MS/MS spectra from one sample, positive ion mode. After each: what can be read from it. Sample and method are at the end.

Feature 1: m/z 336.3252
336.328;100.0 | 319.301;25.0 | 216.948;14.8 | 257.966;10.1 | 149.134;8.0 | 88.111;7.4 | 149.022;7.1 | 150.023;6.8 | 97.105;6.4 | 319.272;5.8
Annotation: Neutral losses: NH3 to 319.301. Elutes at 258 s.

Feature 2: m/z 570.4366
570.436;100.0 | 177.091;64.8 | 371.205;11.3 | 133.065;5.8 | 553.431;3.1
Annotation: Ranked ion formulas (unconfirmed): C32H60NO7+, score 0.56. If C32H60NO7+: assigned ions: 371.205 C19H31O7+, 177.091 C11H13O2+, 133.065 C9H9O+. Elutes at 246 s.

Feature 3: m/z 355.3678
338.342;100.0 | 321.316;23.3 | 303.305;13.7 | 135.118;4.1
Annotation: Best ion formula, uncertain: C22H47N2O+. Elutes at 273 s.
Peak formulas, by exact mass: m/z 135.118 C10H15+ | m/z 338.342 C22H44NO+ (loss of NH3)

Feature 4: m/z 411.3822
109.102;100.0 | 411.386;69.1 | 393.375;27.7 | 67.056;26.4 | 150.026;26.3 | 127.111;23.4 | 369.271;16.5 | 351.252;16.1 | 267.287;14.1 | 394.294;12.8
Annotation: Best ion formula, uncertain: C26H51O3+. A better scan would help confirm this. Elutes at 278 s.

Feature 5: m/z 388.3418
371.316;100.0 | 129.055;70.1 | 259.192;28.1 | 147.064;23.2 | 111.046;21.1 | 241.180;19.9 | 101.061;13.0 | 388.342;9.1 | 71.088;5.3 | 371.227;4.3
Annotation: [M+NH4]+ of C22H42O4; probably Di(2-ethylhexyl) adipate, CCCCC(CC)COC(=O)CCCCC(=O)OCC(CC)CCCC or a near isomer. Elutes at 256 s.
Structure candidates for C22H42O4 [M+NH4]+, most likely first: Di(2-ethylhexyl) adipate, CCCCC(CC)COC(=O)CCCCC(=O)OCC(CC)CCCC: 42% | Dioctyl adipate, CCCCCCCCOC(=O)CCCCC(=O)OCCCCCCCC: 7% | something else: 51%
Peak formulas, by exact mass: m/z 101.061 C5H9O2+ | m/z 129.055 C6H9O3+ | m/z 259.192 C14H27O4+ | m/z 371.316 C22H43O4+ (loss of NH3) | m/z 388.342 C22H46NO4+ (precursor)

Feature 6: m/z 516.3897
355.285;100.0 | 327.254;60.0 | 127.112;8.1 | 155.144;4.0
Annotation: Ranked ion formulas (unconfirmed): C28H54NO7+, score 0.68. If C28H54NO7+: fragments: 355.285 C21H39O4+, 327.254 C19H35O4+, 155.144 C10H19O+, 127.112 C8H15O+. Elutes at 267 s.

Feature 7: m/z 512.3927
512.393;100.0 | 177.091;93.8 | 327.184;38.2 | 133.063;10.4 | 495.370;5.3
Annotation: C29H54NO6+; most likely C29H50O6 as [M+NH4]+. No structure assigned. A better scan would help confirm this. Elutes at 231 s.
Peak formulas, by exact mass: m/z 177.091 C11H13O2+ | m/z 495.370 C29H51O6+ (loss of NH3) | m/z 512.393 C29H54NO6+ (precursor)

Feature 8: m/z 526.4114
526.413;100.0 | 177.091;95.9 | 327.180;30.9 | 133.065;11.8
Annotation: Ranked ion formulas (unconfirmed): C30H56NO6+, score 0.22. Elutes at 259 s.

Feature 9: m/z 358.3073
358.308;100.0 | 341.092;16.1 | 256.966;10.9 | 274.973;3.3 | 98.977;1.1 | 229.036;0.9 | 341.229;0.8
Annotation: The ion is C22H41NNaO+. This ion alone may not settle the call. Elutes at 230 s.

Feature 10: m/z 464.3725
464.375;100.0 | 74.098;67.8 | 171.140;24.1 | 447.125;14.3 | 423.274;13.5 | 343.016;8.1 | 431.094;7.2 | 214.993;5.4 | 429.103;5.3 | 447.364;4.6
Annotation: Best ion formula, uncertain: C28H50NO4+. A better scan would help confirm this. Elutes at 241 s.

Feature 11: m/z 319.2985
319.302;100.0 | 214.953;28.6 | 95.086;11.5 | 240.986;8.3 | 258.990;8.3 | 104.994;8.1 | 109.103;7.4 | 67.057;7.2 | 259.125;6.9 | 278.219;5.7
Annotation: Best ion formula, uncertain: C22H39O+. A better scan would help confirm this. Elutes at 233 s.

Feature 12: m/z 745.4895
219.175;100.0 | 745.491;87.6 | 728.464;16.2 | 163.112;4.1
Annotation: Tentatively CC(C)(C)c1cc(Cn2c(=O)n(Cc3cc(C(C)(C)C)c(O)c(C(C)(C)C)c3)c(=O)n(Cc3cc(C(C)(C)C)c(O)c(C(C)(C)C)c3)c2=O)ccc1O (C44H61N3O6, [M+NH4]+). Likely class: Benzene and substituted derivatives. Elutes at 257 s.
Structure candidates for C44H61N3O6 [M+NH4]+, most likely first: CC(C)(C)c1cc(Cn2c(=O)n(Cc3cc(C(C)(C)C)c(O)c(C(C)(C)C)c3)c(=O)n(Cc3cc(C(C)(C)C)c(O)c(C(C)(C)C)c3)c2=O)ccc1O: 67% | something else: 33%
Peak formulas, by exact mass: m/z 163.112 C11H15O+ | m/z 219.175 C15H23O+ | m/z 728.464 C44H62N3O6+ (loss of NH3) | m/z 745.491 C44H65N4O6+ (precursor)

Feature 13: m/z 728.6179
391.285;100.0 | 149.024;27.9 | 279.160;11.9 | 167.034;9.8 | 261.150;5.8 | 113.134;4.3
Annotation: Ranked ion formulas (unconfirmed): C46H82NO5+, score 0.78. If right, neutral C46H78O5, [M+NH4]+. If C46H82NO5+: peaks explained: 391.285 C24H39O4+, 279.160 C16H23O4+, 261.150 C16H21O3+, 167.034 C8H7O4+, 149.024 C8H5O3+. Elutes at 274 s.

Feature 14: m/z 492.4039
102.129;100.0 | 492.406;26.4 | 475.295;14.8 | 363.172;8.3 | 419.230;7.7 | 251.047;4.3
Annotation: Ranked ion formulas (unconfirmed): C30H54NO4+, score 0.23. By mass alone: 102.129 C6H16N+. Elutes at 243 s.

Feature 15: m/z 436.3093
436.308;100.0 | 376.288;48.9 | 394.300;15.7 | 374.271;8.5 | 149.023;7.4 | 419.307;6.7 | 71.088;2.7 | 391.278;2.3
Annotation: Ranked ion formulas (unconfirmed): C22H46NO5S+, score 0.10. Neutral losses: C2H2O to 394.300, C2H4O2 to 376.288. Elutes at 274 s.

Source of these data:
Source: Homo sapiens
Material: vitreous body
Clinical group: retinal detachment
Method: positive mode
Title: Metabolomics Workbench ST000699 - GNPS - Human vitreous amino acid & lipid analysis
Keywords: Metabolomics Workbench, ST000699, MS analysis
